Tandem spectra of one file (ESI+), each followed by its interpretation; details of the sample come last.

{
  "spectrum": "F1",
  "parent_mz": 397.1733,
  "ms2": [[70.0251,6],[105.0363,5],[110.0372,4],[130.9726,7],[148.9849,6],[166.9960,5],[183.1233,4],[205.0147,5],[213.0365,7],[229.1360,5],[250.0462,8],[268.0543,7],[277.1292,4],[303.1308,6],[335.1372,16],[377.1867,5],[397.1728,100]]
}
Ion formula probably C20H26N2NaO5+. A better scan would help confirm this. Retention 4.6 min.

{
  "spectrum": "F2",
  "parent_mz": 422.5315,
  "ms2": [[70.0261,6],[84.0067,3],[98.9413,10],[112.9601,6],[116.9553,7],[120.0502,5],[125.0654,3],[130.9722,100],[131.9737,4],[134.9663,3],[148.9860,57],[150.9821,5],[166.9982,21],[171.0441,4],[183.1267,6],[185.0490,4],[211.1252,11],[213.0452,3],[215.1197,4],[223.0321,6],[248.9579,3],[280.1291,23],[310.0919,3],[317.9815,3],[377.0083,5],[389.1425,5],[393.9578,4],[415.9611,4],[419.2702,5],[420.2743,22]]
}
Reads as inorganic or metal-containing ion. Retention 4.7 min.

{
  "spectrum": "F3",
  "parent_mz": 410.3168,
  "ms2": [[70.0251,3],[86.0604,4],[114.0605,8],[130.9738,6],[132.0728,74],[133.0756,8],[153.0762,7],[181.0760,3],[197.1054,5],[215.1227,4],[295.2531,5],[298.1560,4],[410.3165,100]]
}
Fragments with one fitting formula: 153.0762 C5H13O5+, 86.0604 C4H8NO+. Retention 5.2 min.

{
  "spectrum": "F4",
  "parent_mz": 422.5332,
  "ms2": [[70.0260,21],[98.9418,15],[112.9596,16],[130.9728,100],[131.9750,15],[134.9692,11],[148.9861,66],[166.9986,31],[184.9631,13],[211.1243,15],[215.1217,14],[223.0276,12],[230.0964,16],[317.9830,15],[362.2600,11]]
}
Reads as inorganic or metal-containing ion. Retention 5.4 min.

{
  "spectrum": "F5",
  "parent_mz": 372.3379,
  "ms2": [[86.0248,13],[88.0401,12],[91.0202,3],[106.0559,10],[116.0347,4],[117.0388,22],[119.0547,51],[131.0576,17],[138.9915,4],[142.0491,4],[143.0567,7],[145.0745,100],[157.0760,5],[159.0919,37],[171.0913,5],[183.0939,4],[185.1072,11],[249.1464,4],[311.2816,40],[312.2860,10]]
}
Fragments with one fitting formula: 171.0913 C11H11N2+, 159.0919 C10H11N2+, 157.0760 C10H9N2+. Often a marker: 159.0919 (tryptophan immonium); isomers are possible. Retention 5.7 min.

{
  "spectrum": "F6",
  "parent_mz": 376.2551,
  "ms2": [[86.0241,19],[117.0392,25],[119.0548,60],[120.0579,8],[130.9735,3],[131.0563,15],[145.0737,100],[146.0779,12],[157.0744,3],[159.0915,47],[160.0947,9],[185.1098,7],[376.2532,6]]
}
Fragments with one fitting formula: 159.0915 C10H11N2+, 86.0241 C3H4NO2+. Often a marker: 159.0915 (tryptophan immonium); isomers are possible. Retention 5.7 min.

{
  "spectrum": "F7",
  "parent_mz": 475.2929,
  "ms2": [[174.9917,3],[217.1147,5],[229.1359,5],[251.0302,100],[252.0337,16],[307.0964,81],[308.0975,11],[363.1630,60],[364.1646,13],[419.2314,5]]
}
Ion formula probably C26H35N8O+. This ion alone may not settle the call. Some main peaks are unassigned, so the spectrum may be mixed. Retention 5.9 min.

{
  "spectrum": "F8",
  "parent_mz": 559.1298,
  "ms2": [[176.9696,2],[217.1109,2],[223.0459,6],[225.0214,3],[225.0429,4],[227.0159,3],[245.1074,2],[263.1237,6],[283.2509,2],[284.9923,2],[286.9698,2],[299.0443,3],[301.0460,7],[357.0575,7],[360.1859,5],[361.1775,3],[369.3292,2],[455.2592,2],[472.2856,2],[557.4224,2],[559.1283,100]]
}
Ion formula probably C26H25ClN6NaO3S+. A better scan would help confirm this. Retention 6.2 min.
Chance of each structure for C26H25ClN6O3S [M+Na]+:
N#CCCN(C1CCCC1)S(=O)(=O)c1ccc(Nc2ncc3c(n2)-c2ccc(Cl)cc2NC(=O)C3)cc1, p=0.08
[C-]#[N+]CCN(C1CCCC1)S(=O)(=O)c1ccc(Nc2ncc3c(n2)-c2ccc(Cl)cc2NC(=O)C3)cc1, p=0.03
none of these, p=0.89
Annotated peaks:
559.1283 C26H25ClN6NaO3S+ (precursor)
361.1775 C20H21N6O+

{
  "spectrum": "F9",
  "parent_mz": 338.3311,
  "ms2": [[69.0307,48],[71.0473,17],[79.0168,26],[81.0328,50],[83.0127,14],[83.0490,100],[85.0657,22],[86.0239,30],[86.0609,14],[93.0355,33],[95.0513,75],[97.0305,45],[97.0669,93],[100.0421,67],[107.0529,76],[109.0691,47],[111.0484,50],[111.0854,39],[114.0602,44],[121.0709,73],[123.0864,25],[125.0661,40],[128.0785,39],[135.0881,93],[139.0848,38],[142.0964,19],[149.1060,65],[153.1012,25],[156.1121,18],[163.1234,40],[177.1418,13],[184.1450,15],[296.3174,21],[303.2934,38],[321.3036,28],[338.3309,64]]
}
Losses from the precursor: NH3 to 321.3036, H2O + NH3 to 303.2934. Fragments with one fitting formula: 86.0239 C3H4NO2+, 83.0490 C5H7O+, 83.0127 C4H3O2+. Retention 6.8 min.

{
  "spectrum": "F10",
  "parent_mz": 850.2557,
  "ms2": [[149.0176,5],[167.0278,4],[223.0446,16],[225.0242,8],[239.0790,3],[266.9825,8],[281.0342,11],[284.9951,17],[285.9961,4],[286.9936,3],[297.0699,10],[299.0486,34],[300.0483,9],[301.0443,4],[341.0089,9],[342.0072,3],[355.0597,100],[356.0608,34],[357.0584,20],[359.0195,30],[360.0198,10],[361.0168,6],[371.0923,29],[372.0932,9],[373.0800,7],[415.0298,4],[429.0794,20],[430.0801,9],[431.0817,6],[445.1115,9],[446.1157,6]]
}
Ion formula probably C42H44NO18+. This ion alone may not settle the call. Retention 7.6 min.
Annotated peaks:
445.1115 C22H21O10+
415.0298 C19H11O11+
371.0923 C23H15O5+
281.0342 C5H13O13+
266.9825 C3H7O14+
225.0242 C6H9O9+
223.0446 C7H11O8+

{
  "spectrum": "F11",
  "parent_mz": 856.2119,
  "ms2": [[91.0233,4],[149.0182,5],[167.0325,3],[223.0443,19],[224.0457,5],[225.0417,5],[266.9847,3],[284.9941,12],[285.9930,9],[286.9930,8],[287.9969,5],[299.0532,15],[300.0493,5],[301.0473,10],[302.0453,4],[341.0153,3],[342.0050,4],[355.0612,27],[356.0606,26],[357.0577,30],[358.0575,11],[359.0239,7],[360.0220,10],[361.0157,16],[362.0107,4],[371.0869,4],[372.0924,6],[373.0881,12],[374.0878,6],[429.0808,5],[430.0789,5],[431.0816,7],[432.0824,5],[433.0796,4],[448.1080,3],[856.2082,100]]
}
Ion formula probably C42H40NaO18+. The selected precursor is its M+1 isotope peak. Retention 7.6 min.

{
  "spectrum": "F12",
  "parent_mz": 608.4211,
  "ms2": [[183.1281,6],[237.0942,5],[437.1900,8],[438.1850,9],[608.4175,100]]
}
Ion formula probably C31H64NO6P2+. A better scan would help confirm this. Retention 7.9 min.

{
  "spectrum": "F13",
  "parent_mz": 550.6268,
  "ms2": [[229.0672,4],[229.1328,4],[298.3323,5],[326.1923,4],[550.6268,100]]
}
Reads as inorganic or metal-containing ion. A better scan would help confirm this. Retention 8.2 min.

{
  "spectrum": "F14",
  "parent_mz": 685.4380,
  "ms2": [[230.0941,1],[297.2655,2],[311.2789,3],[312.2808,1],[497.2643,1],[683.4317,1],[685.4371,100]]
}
Composition C42H63NaO4P+; not identified further. This ion alone may not settle the call. Retention 8.3 min.

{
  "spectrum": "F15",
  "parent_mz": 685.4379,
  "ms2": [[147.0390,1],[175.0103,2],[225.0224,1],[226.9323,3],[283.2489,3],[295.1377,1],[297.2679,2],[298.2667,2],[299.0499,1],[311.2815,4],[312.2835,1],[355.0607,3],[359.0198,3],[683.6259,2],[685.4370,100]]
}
Ion formula probably C42H63NaO4P+. This ion alone may not settle the call. Retention 8.9 min.

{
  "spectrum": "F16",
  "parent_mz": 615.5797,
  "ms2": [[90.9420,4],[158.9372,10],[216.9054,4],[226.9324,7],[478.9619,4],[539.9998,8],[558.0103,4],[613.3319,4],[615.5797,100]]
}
Reads as inorganic or metal-containing ion. Retention 9.1 min.

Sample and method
Organism: Staphylococcus sp.
Acquired on: impact HD
Study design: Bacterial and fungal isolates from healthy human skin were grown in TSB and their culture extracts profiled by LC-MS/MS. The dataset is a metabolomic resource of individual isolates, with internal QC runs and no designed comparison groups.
Sample metadata: medium: TSB; material: culture extract of skin isolate; setting: human skin isolate; extract: SPE HLB, 100% MeOH elution
Data set: Human Skin Microbiome Isolates
